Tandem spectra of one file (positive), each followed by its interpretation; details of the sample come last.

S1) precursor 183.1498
70.0656	100	C4H8N+
95.0856	7	C7H11+
101.9501	4
113.9640	30
114.0918	7	C6H12NO+
123.0808	23
137.0965	4
141.9590	11
166.0870	4
183.1497	26	C10H19N2O+ precursor
Best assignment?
Ion formula probably C10H19N2O+. Observed at 129 s.
Candidates for C10H18N2O [M+H]+, with the chance of each: 0.06 piperidin-1-yl(pyrrolidin-2-yl)methanone, O=C(C1CCCN1)N1CCCCC1 | 0.05 N-cyclopentylpyrrolidine-2-carboxamide, O=C(NC1CCCC1)C1CCCN1 | 0.89 other

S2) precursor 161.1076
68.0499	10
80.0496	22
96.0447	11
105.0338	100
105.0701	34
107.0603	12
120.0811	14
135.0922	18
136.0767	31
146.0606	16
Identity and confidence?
Ion formula probably C10H13N2+. Some main peaks are unassigned, so the spectrum may be mixed. Observed at 129 s.

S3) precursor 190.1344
70.0656	8	C4H8N+
108.0809	7	C7H10N+
109.0764	8	C6H9N2+
120.0812	12	C8H10N+
123.0921	8
127.0760	7
134.0969	38	C9H12N+
155.0703	3
163.0865	4
190.1345	100	C11H16N3+ precursor
Annotation?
C11H16N3+; most likely C11H15N3 as [M+H]+. No structure assigned. Observed at 130 s.

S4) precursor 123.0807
55.0548	1	C4H7+
67.0548	3	C5H7+
79.0180	2	C5H3O+
79.9639	1
80.0497	3
81.0699	1	C6H9+
95.0858	4	C7H11+
105.0701	2	C8H9+
107.0733	1
123.0808	100
What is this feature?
C8H11O+; most likely C8H10O as [M+H]+. No structure assigned. Observed at 130 s.
Candidates for C8H10O [M+H]+, with the chance of each: 0.05 1,6-dimethylbicyclo[3.1.0]hex-3-en-2-one, CC1C2C=CC(=O)C12C | 0.05 4-methylcyclohexa-1,4-diene-1-carbaldehyde, CC1=CCC(C=O)=CC1 | 0.04 7-methylbicyclo[3.2.0]hept-2-en-6-one, CC1C(=O)C2CC=CC12 | 0.86 other

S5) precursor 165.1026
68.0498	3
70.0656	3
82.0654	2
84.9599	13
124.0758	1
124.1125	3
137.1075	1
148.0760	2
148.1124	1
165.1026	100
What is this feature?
Ion formula probably C9H13N2O+. Observed at 130 s.

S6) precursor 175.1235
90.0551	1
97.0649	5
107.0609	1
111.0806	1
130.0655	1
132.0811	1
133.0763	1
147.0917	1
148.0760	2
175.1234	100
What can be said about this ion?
Ion formula probably C11H15N2+. Observed at 129 s.

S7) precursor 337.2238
70.0655	91	C4H8N+
72.0812	18	C4H10N+
84.0809	9	C5H10N+
86.0603	10	C4H8NO+
86.0966	16	C5H12N+
127.0869	9	C6H11N2O+
129.1026	100	C6H13N2O+
183.1499	48	C10H19N2O+
211.1453	7	C11H19N2O2+
252.1709	8	C13H22N3O2+
Annotation?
Ion formula probably C17H29N4O3+. This ion alone may not settle the call. Observed at 131 s.

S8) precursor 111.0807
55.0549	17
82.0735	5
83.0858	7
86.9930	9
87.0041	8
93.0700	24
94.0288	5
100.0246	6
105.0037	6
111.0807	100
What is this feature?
Mass differences fit H2O to 93.0700, CO to 83.0858. Fragments with one fitting formula: 93.0700 C7H9+, 83.0858 C6H11+, 55.0549 C4H7+. Observed at 130 s.

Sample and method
Organism: Homo sapiens
Instrument: Q Exactive
Study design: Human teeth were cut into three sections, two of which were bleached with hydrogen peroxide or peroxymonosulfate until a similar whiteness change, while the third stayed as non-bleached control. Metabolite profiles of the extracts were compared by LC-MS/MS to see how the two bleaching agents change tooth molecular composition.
Material: tooth crown (enamel and dentin)
Method: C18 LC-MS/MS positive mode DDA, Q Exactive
Treatment: peroxymonosulfate bleaching
Project: phase 3 300 human teeth samples
Keywords: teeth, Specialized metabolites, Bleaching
